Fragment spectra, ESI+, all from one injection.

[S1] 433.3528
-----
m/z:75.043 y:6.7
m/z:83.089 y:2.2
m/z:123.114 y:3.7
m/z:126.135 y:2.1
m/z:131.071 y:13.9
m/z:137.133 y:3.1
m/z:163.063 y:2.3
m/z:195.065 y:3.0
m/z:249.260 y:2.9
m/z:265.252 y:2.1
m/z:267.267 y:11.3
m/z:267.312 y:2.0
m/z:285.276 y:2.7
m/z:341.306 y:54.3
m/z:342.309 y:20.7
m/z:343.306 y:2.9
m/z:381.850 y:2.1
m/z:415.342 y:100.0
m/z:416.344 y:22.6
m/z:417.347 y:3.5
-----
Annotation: Tentatively 3-(2,3-Dihydroxypropoxy)-2-hydroxypropyl stearate, CCCCCCCCCCCCCCCCCC(=O)OCC(O)COCC(O)CO or a related isomer (C24H48O6, [M+H]+). Class: Glycerolipids. Estimated probability 0.52. Elutes at 469 s.
Chance of each structure for C24H48O6 [M+H]+: 3-(2,3-Dihydroxypropoxy)-2-hydroxypropyl stearate, CCCCCCCCCCCCCCCCCC(=O)OCC(O)COCC(O)CO (34%); CC(C)CCCCCCCCCCCCCCC(=O)OCC(O)COCC(O)CO (11%); [2-(2,3-dihydroxypropoxy)-3-hydroxypropyl] octadecanoate, CCCCCCCCCCCCCCCCCC(=O)OCC(CO)OCC(O)CO (3%); something else (52%)
Annotated peaks: 75.043 C3H7O2+; 131.071 C6H11O3+; 267.267 C18H35O+; 341.306 C21H41O3+ (loss of C3H8O3); 415.342 C24H47O5+ (loss of H2O)

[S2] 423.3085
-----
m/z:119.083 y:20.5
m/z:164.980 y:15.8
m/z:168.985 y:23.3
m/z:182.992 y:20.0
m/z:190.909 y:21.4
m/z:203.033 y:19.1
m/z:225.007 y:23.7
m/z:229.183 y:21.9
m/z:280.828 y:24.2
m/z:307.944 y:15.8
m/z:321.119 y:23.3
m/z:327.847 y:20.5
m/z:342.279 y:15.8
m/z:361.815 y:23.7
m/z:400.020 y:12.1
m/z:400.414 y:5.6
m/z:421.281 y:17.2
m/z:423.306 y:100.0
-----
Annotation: Ion formula C23H44NaO5+; adduct and structure open. Another ion of the same compound would help confirm this. Some main peaks are unassigned, so the spectrum may be mixed. Elutes at 504 s.

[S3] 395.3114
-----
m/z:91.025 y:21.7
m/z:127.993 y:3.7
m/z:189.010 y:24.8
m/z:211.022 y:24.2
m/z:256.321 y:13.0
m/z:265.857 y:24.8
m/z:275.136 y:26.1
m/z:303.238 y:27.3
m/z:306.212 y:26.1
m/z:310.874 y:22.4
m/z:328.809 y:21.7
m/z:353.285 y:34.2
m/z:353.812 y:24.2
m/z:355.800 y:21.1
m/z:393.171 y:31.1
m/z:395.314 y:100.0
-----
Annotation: Tentative composition C22H44NaO4+. Another ion of the same compound would help confirm this. Some main peaks are unassigned, so the spectrum may be mixed. Elutes at 508 s.

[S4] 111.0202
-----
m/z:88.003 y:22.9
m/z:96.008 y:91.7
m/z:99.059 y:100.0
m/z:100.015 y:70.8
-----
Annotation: Tentative composition C2H8O3P+. This scan alone may not settle the call. Some main peaks are unassigned, so the spectrum may be mixed. Elutes at 487 s.

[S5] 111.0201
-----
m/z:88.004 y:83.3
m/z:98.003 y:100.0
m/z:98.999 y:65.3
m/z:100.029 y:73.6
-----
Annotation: Tentative composition C2H8O3P+. This scan alone may not settle the call. Some main peaks are unassigned, so the spectrum may be mixed. Elutes at 490 s.

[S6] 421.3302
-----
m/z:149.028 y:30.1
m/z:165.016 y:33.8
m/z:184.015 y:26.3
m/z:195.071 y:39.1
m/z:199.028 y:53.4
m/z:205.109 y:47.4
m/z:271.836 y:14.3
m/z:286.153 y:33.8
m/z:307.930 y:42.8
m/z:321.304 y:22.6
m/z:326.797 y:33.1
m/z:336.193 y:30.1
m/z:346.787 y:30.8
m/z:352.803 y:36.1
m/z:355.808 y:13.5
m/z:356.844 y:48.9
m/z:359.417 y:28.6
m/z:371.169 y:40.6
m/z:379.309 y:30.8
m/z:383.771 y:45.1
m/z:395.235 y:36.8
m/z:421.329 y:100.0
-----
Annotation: Tentative composition C24H46NaO4+. Another ion of the same compound would help confirm this. Some main peaks are unassigned, so the spectrum may be mixed. Elutes at 514 s.

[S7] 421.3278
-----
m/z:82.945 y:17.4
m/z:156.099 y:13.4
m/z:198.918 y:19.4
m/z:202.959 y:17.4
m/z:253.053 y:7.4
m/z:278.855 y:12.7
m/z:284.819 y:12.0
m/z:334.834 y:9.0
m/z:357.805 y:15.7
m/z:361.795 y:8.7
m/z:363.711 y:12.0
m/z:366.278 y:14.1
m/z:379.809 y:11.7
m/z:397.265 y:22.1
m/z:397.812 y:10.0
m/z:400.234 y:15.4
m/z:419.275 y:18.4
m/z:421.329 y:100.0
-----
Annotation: Tentative composition C24H46NaO4+. Another ion of the same compound would help confirm this. Some main peaks are unassigned, so the spectrum may be mixed. Elutes at 516 s.

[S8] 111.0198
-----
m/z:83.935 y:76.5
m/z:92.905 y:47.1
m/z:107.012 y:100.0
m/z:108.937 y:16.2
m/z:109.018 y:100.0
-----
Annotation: Tentative composition C2H8O3P+. This scan alone may not settle the call. Some main peaks are unassigned, so the spectrum may be mixed. Elutes at 486 s.

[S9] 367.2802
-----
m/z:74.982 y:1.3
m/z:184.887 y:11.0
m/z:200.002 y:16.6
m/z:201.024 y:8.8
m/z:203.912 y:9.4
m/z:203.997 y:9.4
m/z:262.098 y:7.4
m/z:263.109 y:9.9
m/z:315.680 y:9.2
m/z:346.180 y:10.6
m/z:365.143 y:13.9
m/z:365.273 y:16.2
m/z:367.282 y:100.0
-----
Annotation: Tentative composition C20H40NaO4+. Another ion of the same compound would help confirm this. Elutes at 494 s.

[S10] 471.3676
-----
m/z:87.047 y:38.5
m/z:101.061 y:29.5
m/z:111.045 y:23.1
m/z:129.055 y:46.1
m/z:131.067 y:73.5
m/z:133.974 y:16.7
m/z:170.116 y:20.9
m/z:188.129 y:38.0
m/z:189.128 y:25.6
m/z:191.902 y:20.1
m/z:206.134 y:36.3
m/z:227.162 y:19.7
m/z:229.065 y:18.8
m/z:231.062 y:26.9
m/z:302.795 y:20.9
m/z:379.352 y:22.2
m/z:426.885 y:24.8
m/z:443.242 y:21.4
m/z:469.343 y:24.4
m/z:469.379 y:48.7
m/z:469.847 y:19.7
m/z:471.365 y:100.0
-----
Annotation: Tentative composition C27H51O6+. Some main peaks are unassigned, so the spectrum may be mixed. Elutes at 482 s.

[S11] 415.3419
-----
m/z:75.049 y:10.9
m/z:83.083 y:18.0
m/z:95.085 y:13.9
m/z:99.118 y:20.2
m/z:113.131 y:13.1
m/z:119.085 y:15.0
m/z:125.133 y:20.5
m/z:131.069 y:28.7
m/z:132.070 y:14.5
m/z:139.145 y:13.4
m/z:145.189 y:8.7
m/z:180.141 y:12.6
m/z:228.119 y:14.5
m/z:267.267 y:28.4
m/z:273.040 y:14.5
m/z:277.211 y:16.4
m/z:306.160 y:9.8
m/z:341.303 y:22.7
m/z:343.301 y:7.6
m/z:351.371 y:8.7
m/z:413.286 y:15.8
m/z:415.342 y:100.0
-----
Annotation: Tentative composition C24H47O5+. Elutes at 469 s.

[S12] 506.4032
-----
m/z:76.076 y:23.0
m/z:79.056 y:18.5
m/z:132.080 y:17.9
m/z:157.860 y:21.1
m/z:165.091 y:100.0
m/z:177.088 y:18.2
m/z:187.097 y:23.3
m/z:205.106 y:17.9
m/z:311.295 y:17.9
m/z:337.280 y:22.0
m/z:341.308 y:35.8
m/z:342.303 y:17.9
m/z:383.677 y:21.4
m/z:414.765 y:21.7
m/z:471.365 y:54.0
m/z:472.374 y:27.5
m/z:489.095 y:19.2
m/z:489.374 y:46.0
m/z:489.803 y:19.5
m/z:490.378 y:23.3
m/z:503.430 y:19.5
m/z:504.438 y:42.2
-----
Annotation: Neutral losses: NH3 to 489.374, H2O + NH3 to 471.365. Small ions: 79.056 C6H7+, 76.076 C3H10NO+. Candidate ion formulas, none certain: C27H56NO7+ (score 0.43, explains 56%). Elutes at 494 s.

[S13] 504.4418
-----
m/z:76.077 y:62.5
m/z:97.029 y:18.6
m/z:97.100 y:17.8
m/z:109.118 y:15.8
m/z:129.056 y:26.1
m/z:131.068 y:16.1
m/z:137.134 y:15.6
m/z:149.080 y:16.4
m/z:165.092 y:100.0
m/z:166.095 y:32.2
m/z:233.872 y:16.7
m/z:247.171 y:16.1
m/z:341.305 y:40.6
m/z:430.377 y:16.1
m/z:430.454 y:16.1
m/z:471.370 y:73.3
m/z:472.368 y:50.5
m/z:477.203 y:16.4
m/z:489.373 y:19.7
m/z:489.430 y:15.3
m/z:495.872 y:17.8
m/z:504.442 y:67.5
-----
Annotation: Small ions: 137.134 C10H17+, 97.100 C7H13+, 97.029 C5H5O2+, 76.077 C3H10NO+. Elutes at 491 s.

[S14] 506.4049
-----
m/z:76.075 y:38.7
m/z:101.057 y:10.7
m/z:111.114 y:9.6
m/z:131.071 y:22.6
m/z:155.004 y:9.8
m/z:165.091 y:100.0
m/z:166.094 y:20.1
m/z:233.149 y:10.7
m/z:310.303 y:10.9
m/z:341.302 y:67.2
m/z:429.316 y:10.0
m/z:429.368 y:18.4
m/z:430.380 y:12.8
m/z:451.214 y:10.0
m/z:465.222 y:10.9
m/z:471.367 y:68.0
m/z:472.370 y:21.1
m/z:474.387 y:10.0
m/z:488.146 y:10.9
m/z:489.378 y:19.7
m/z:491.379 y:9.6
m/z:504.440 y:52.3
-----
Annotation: Neutral losses: NH3 to 489.378, H2O + NH3 to 471.367. Small ions: 76.075 C3H10NO+. Elutes at 487 s.

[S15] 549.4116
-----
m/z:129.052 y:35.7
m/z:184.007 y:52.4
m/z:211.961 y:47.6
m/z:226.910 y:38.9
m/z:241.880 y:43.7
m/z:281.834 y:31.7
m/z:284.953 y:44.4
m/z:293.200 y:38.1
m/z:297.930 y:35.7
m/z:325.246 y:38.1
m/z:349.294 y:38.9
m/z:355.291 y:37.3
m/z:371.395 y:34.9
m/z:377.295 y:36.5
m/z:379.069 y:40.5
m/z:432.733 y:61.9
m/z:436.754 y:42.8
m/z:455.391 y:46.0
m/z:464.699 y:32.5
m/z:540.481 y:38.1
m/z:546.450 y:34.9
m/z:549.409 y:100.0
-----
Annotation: No confident match or formula. Elutes at 513 s.

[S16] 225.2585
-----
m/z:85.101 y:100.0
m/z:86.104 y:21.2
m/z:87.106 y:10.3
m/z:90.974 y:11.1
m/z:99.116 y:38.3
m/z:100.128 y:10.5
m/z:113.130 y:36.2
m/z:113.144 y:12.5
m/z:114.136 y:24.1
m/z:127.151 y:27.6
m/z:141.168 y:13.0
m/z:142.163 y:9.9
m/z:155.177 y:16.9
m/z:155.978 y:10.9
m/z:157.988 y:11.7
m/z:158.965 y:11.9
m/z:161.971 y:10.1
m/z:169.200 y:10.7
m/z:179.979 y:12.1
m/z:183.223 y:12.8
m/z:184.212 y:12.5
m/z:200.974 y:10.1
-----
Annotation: Ion formula C16H33+; adduct and structure open. This scan alone may not settle the call. Some main peaks are unassigned, so the spectrum may be mixed. Elutes at 500 s.

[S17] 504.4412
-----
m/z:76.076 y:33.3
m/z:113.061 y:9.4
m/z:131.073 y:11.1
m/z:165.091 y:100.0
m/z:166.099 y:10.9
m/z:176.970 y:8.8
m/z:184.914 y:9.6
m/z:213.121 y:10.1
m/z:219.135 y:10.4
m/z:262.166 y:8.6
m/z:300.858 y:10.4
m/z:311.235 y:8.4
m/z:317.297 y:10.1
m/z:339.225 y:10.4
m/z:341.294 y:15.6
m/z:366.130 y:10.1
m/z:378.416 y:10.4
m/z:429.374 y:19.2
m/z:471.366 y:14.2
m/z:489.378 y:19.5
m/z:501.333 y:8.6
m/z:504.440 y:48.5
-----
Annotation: Tentative composition C32H58NO3+. Estimated probability 0.56. Elutes at 490 s.
Chance of each structure for C32H57NO3 [M+H]+: N-[2-(3,4-dimethoxyphenyl)ethyl]docosanamide, CCCCCCCCCCCCCCCCCCCCCC(=O)NCCc1ccc(OC)c(OC)c1 (10%); something else (90%)
Annotated peaks: 76.076 C3H10NO+; 113.061 C6H9O2+; 165.091 C10H13O2+; 429.374 C29H49O2+ (loss of C3H9NO); 504.440 precursor

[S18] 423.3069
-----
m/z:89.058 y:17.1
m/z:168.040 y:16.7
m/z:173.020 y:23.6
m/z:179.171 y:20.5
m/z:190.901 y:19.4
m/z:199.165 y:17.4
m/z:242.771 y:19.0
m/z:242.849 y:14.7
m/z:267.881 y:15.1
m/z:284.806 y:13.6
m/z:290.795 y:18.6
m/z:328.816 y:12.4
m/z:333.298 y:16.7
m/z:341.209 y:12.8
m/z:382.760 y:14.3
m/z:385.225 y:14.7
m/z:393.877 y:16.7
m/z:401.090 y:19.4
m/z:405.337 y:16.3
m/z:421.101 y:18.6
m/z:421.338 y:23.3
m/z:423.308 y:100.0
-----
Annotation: Tentative composition C23H44NaO5+. Another ion of the same compound would help confirm this. Some main peaks are unassigned, so the spectrum may be mixed. Elutes at 505 s.

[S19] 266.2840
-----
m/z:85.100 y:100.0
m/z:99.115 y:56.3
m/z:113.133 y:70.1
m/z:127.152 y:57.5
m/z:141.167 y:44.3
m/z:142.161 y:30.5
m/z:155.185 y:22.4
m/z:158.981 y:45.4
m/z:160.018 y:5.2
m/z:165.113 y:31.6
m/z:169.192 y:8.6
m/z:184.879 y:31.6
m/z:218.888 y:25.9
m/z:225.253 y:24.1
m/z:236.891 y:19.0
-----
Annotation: Tentative composition C18H36N+. Some main peaks are unassigned, so the spectrum may be mixed. Elutes at 500 s.

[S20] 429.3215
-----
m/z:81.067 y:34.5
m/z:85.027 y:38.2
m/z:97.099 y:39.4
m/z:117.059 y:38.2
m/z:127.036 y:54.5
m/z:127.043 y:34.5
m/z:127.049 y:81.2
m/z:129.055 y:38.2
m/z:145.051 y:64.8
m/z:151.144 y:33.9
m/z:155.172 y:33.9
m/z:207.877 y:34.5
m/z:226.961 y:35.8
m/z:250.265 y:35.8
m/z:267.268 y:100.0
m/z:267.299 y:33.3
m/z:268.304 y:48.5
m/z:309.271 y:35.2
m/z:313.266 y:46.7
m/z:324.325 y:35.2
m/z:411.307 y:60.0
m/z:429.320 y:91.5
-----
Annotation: Tentative composition C24H45O6+. Some main peaks are unassigned, so the spectrum may be mixed. Elutes at 469 s.

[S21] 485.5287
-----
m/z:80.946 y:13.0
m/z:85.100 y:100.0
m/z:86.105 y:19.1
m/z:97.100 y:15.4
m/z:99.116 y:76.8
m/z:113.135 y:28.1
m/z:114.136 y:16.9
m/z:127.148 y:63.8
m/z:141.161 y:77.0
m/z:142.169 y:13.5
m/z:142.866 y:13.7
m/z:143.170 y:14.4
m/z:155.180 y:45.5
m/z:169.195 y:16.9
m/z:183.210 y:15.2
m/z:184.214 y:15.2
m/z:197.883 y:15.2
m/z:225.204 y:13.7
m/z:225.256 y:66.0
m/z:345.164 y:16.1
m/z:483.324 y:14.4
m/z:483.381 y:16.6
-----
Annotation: Small ions: 169.195 C12H25+, 155.180 C11H23+, 127.148 C9H19+, 99.116 C7H15+, 97.100 C7H13+, 85.100 C6H13+. Elutes at 500 s.

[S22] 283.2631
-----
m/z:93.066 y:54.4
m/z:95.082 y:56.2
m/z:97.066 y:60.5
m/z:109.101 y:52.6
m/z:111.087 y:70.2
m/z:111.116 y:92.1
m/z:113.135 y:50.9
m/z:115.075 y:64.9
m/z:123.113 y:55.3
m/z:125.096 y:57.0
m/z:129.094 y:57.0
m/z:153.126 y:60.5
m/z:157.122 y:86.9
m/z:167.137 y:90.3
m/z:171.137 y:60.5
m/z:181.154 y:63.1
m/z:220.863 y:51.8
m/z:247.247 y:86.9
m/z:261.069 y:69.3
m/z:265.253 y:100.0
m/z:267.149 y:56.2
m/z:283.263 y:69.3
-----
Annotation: Ion formula C18H35O2+; adduct and structure open. Some main peaks are unassigned, so the spectrum may be mixed. Elutes at 483 s.

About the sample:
Organism listed for the study: Homo sapiens
Acquired on: maXis
Study design: Personal beauty products brought in by volunteers were analysed by LC-MS/MS to catalogue ingredients that later appear on skin. The products were sampled before the study (T0) and when volunteers returned to their normal routine (weeks 7-9). Each run is one product from one volunteer.
Method: UPLC-Q-TOF maXis positive mode
Material: personal beauty product
Project: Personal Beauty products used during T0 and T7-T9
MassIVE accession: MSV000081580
